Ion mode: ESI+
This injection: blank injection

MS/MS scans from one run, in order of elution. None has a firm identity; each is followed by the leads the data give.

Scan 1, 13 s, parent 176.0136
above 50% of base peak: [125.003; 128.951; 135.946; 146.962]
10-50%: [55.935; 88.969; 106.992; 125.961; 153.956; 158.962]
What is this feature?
Likely inorganic or metal-containing ion. This scan alone may not settle the call. Confidence 0.78.

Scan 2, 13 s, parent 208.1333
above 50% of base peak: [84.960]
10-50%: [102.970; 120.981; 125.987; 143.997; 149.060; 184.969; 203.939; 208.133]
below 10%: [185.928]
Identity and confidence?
Ion formula probably C12H18NO2+. Much of the strong signal is not assigned to this ion.

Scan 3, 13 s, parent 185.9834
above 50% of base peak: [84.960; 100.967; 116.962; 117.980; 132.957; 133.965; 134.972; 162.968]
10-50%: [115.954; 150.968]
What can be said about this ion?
Likely inorganic or metal-containing ion. Confidence 0.80.

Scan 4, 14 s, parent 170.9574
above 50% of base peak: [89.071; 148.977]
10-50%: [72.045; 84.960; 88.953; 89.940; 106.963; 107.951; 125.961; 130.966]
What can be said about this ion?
Likely inorganic or metal-containing ion. This scan alone may not settle the call. Confidence 0.78.

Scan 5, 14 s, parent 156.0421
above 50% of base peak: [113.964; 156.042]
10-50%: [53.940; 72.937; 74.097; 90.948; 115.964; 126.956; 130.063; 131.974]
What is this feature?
Likely inorganic or metal-containing ion. This scan alone may not settle the call. Confidence 0.78.

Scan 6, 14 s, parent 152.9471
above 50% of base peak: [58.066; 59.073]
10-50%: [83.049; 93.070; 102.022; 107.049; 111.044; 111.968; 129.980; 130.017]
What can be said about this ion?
No formula scored well. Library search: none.

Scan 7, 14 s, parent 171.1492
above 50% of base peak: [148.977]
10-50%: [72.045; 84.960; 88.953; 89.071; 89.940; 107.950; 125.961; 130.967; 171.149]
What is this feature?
Ion formula probably C9H19N2O+. Much of the strong signal is not assigned to this ion.

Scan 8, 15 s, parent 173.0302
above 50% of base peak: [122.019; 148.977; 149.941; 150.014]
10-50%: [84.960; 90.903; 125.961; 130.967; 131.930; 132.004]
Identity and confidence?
Likely inorganic or metal-containing ion. Confidence 0.80.
